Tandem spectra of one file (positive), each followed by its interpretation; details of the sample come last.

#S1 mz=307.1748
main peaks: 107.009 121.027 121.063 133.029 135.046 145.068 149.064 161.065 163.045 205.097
No confident match or formula. tR 181 s.

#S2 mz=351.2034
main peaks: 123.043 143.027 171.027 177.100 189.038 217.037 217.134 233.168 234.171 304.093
Unassigned. tR 172 s.

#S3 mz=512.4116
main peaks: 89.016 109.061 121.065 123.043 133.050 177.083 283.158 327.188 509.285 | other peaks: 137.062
Fragments with one fitting formula: 121.065 C8H9O+. tR 222 s.

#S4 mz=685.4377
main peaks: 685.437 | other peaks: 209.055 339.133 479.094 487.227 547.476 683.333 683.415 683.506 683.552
The ion is C42H63NaO4P+. This ion alone may not settle the call. tR 319 s.

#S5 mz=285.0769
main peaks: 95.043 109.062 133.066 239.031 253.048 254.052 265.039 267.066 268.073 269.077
Ion C16H13O5+, likely [M+H]+ of C16H12O5; structure open. tR 194 s.

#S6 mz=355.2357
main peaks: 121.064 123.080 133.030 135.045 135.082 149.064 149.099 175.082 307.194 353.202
Fragments with one fitting formula: 123.080 C8H11O+. tR 185 s.

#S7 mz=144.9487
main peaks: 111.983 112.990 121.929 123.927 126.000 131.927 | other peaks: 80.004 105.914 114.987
Reads as inorganic or metal-containing ion. (p = 0.80). tR 317 s.

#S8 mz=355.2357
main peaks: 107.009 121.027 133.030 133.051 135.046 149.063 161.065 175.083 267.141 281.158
Fragments with one fitting formula: 133.051 C6H5N4+. tR 183 s.

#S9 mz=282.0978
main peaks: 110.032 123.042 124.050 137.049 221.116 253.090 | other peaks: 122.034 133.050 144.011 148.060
Fragments with one fitting formula: 148.060 C5H10NO4+, 133.050 C5H9O4+, 124.050 C5H6N3O+. tR 117 s.

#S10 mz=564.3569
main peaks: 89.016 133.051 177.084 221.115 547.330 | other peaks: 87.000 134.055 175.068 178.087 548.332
Precursor loses NH3 to 547.330. Fragments with one fitting formula: 133.051 C6H5N4+. tR 146 s.

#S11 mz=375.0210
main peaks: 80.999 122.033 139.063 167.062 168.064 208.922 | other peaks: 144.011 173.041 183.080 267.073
Tentative formulas, best first: C10H13N2NaO10P+ 0.69. If right, neutral C10H13N2O10P, [M+Na]+. tR 123 s.

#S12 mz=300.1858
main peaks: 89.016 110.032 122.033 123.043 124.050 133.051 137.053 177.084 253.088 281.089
No annotation. tR 129 s.

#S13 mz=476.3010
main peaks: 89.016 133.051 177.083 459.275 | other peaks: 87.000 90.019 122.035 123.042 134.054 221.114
Tentative composition C27H42NO6+. This scan alone may not settle the call. tR 143 s.

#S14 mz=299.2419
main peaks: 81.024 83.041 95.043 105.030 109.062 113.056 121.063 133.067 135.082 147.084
Unknown. tR 219 s.

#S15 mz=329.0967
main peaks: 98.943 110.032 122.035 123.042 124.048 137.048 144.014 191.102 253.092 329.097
Fragments with one fitting formula: 122.035 C5H4N3O+. tR 122 s.

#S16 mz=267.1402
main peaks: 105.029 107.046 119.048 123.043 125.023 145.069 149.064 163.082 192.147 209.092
Unknown. tR 157 s.

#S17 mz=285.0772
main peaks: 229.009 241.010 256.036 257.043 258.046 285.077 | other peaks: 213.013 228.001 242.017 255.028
Tentative composition C16H13O5+. This scan alone may not settle the call. tR 206 s.

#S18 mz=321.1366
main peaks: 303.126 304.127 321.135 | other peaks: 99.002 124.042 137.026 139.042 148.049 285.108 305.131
Ion C15H18FN4O3+, likely [M+H]+ of C15H17FN4O3; structure open. (p = 0.71). tR 105 s.
Annotated peaks: 321.135 C15H18FN4O3+ (precursor); 303.126 C15H16FN4O2+; 139.042 C5H4FN4+; 137.026 C5H2FN4+
Chance of each structure for C15H17FN4O3 [M+H]+: enoxacin, CCn1cc(C(=O)O)c(=O)c2cc(F)c(N3CCNCC3)nc21 (0.23); CCn1cc(C(=O)O)c(=O)c2cc(F)c(N3CCC(N)C3)nc21 (0.04); something else (0.73)

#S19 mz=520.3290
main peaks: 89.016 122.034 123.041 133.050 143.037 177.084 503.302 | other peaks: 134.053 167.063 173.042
Precursor loses NH3 to 503.302. Fragments with one fitting formula: 133.050 C6H5N4+. tR 144 s.

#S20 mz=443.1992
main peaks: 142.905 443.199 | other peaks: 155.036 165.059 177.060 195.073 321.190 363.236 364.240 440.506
Unknown. tR 315 s.

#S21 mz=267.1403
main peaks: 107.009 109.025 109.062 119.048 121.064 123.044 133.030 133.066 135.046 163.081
No confident match or formula. tR 183 s.

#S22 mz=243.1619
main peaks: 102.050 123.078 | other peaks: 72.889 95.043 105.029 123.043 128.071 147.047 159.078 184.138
No annotation. tR 114 s.

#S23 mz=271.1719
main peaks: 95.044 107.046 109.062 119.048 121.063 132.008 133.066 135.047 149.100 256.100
No confident match or formula. tR 177 s.

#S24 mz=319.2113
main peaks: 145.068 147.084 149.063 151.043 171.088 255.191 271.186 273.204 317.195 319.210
Fragments with one fitting formula: 171.088 C6H11N4O2+. tR 205 s.

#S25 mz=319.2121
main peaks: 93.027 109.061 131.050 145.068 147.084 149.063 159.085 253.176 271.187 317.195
Unknown. tR 200 s.

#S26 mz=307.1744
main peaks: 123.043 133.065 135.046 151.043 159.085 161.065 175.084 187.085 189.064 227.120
No annotation. tR 175 s.

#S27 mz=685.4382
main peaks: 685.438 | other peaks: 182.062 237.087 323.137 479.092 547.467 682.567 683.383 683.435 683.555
Tentative composition C42H63NaO4P+. This ion alone may not settle the call. tR 323 s.

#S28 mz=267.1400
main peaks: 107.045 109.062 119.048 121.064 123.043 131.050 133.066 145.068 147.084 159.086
Unassigned. tR 172 s.

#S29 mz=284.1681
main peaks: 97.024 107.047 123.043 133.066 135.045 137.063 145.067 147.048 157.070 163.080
Not annotated. tR 159 s.

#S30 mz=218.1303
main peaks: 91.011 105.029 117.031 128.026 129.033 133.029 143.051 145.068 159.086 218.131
Fragments with one fitting formula: 129.033 C9H5O+. tR 173 s.

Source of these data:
Species: Pseudo-nitzschia multistriata
Mass spectrometer: impact HD
Extract: methanol; C18 solid phase extraction
Material: culture supernatant (exometabolome)
Project: Pseudo-nitzschia multistriata
Accession: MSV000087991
